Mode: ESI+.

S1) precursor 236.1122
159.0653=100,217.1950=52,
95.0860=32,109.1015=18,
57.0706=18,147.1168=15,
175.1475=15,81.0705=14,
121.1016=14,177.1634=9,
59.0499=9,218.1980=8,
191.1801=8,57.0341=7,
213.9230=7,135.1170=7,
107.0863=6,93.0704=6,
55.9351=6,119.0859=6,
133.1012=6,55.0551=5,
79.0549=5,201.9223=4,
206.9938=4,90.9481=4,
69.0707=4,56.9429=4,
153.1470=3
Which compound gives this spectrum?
Tentatively triacetin, CC(=O)OCC(COC(C)=O)OC(C)=O or a related isomer (C9H14O6, [M+NH4]+). (p = 0.60). It comes off at 0.0 min.
Peaks:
  159.0653 C7H11O4+
  109.1015 C8H13+
  107.0863 C8H11+
  95.0860 C7H11+
  93.0704 C7H9+
  81.0705 C6H9+
  79.0549 C6H7+
  59.0499 C3H7O+
  57.0706 C4H9+
  57.0341 C3H5O+
  55.0551 C4H7+
Chance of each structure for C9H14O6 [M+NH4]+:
  triacetin, CC(=O)OCC(COC(C)=O)OC(C)=O, p=29%
  1,1-diacetyloxypropan-2-yl acetate, CC(=O)OC(C)C(OC(C)=O)OC(C)=O, p=15%
  [2-acetyloxy-2-(2-oxopropoxy)ethyl] acetate, CC(=O)COC(COC(C)=O)OC(C)=O, p=5%
  something else, p=51%

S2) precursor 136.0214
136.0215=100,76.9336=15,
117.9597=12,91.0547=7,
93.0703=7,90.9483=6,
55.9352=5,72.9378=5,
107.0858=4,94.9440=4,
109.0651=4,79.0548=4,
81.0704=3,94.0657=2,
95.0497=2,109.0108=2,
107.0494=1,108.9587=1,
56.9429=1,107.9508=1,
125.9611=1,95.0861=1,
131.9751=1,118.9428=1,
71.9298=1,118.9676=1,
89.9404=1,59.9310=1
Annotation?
Reads as inorganic or metal-containing ion. (p = 0.80). It comes off at 0.1 min.

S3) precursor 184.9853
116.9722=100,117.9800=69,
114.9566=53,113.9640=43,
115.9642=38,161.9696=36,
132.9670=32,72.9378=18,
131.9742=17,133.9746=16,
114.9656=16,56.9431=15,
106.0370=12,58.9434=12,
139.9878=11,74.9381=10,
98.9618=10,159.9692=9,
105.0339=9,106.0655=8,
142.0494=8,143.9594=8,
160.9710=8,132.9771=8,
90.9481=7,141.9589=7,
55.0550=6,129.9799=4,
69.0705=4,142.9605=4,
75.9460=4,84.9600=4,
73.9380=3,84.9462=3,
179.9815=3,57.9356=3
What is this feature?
Reads as inorganic or metal-containing ion. (p = 0.80). It comes off at 0.1 min.

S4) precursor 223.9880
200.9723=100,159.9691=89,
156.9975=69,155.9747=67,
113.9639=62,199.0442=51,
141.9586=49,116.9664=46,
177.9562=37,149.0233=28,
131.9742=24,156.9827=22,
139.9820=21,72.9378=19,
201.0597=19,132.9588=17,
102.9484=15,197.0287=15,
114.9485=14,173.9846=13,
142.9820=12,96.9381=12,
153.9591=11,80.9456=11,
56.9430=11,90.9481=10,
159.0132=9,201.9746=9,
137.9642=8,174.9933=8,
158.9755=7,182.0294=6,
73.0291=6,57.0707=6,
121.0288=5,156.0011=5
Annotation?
Reads as inorganic or metal-containing ion. (p = 0.80). It comes off at 0.1 min.

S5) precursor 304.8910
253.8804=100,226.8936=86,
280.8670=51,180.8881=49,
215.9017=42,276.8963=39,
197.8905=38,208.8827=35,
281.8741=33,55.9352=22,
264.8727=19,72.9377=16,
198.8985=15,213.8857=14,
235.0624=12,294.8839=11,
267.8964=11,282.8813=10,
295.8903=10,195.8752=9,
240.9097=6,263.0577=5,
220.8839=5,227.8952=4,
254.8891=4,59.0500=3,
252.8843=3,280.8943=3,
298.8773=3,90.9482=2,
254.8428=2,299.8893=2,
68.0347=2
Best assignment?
Reads as inorganic or metal-containing ion. (p = 0.80). It comes off at 0.1 min.

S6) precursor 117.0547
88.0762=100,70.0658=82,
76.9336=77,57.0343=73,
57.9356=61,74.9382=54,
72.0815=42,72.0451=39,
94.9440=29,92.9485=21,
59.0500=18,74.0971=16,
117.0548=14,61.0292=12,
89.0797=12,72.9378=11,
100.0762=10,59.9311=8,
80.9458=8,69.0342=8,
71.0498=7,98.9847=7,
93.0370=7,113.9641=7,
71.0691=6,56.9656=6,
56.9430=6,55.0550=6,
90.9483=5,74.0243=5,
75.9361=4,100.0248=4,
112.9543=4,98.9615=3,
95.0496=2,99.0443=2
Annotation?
Neutral losses: C2H4O2 to 57.0343. Formula: undetermined. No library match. It comes off at 0.2 min.

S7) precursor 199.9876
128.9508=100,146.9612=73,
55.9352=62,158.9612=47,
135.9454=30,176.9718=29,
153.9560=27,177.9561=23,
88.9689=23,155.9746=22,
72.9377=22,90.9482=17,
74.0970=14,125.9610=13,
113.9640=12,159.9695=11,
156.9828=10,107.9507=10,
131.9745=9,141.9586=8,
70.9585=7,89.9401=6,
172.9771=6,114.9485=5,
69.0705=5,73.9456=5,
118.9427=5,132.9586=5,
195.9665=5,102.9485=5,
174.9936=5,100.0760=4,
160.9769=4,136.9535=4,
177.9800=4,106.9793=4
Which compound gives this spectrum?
Reads as inorganic or metal-containing ion. (p = 0.80). It comes off at 0.2 min.

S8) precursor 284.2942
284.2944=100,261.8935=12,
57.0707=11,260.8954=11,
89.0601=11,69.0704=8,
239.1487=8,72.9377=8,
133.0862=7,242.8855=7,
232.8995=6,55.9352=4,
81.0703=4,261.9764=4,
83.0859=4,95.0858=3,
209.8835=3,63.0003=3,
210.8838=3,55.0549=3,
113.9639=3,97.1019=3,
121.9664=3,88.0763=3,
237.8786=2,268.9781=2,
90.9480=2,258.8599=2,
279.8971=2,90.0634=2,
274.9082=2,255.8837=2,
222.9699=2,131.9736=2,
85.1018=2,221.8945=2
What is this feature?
Ion formula C18H38NO+; adduct and structure open. It comes off at 0.2 min.

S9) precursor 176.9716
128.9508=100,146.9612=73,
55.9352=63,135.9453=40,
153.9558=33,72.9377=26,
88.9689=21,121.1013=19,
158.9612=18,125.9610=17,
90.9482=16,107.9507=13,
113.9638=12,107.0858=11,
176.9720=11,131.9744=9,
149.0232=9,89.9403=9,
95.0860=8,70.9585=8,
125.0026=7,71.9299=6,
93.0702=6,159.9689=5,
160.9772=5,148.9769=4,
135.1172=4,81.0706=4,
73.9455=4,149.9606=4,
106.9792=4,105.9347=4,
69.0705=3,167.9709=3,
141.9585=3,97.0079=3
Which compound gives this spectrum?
Reads as inorganic or metal-containing ion. (p = 0.80). It comes off at 0.2 min.

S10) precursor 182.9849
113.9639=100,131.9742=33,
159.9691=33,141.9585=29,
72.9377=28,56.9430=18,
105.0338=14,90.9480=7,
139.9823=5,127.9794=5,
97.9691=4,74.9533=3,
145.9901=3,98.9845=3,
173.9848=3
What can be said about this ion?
Reads as inorganic or metal-containing ion. (p = 0.80). It comes off at 0.3 min.

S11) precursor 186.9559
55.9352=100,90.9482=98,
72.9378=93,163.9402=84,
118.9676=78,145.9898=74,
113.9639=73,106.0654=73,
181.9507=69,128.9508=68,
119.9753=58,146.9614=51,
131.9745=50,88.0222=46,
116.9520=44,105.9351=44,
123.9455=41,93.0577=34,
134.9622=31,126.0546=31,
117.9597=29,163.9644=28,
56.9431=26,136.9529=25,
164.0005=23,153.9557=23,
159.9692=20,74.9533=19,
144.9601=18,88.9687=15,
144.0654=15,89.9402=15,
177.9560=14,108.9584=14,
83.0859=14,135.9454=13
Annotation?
Reads as inorganic or metal-containing ion. (p = 0.80). It comes off at 0.3 min.

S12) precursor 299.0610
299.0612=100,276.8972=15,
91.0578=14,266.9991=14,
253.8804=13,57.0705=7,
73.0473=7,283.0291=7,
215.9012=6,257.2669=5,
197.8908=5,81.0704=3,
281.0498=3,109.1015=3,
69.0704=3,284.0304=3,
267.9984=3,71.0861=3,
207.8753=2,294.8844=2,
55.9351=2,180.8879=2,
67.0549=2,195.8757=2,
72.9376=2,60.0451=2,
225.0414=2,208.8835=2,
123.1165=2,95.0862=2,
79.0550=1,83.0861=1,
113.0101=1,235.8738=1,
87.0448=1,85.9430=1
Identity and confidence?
Fragments with one fitting formula: 95.0862 C7H11+, 83.0861 C6H11+, 81.0704 C6H9+, 71.0861 C5H11+, 69.0704 C5H9+. Formula: undetermined. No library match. It comes off at 0.3 min.

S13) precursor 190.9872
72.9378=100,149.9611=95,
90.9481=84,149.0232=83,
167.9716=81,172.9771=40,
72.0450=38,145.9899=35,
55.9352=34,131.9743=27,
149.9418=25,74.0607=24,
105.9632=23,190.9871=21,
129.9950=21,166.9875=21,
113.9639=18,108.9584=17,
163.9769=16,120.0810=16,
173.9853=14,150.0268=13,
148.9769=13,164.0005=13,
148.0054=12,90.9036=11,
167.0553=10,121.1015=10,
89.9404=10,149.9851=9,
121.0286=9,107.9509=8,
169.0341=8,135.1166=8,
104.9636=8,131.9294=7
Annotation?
Reads as inorganic or metal-containing ion. (p = 0.80). It comes off at 0.3 min.

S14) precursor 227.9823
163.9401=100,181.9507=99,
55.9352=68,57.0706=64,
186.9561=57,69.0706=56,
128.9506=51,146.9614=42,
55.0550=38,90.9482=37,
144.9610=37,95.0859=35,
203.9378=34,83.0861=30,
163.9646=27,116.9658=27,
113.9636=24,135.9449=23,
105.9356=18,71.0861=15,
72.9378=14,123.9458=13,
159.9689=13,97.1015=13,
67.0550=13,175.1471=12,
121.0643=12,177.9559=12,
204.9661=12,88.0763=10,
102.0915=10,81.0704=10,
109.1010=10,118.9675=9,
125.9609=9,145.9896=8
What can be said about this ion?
Reads as inorganic or metal-containing ion. (p = 0.80). It comes off at 0.3 min.

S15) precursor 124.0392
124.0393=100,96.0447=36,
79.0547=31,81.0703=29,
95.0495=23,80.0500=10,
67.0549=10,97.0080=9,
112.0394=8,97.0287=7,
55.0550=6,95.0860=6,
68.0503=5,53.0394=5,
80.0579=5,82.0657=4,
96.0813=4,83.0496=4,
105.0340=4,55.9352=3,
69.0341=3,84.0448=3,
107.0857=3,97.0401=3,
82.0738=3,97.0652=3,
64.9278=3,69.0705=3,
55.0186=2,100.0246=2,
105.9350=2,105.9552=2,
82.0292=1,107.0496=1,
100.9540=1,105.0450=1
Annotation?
Tentative composition C6H6NO2+. This spectrum alone may not be enough to confirm it. It comes off at 0.4 min.

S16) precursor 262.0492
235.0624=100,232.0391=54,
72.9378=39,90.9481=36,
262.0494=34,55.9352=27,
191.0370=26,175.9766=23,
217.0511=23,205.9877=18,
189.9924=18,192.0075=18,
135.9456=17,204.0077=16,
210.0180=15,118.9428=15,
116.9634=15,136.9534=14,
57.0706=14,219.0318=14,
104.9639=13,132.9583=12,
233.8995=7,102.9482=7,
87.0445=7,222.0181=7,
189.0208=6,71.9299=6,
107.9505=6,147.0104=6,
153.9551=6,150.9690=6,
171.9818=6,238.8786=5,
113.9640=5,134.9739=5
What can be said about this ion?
Reads as inorganic or metal-containing ion. (p = 0.80). It comes off at 0.4 min.

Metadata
Study design: Arabidopsis Col-0 plants were locally inoculated with avirulent or virulent Pseudomonas syringae, or MgCl2 as control, to induce systemic acquired resistance. Metabolomics of local infected leaves and uninfected distal leaves was compared.
Sample metadata: run type: pooled QC
Dataset: MetaboLights MTBLS1550 - GNPS Metabolomics analysis identifies metabolites associated with systemic acquired resistance in Arabidopsis
Repository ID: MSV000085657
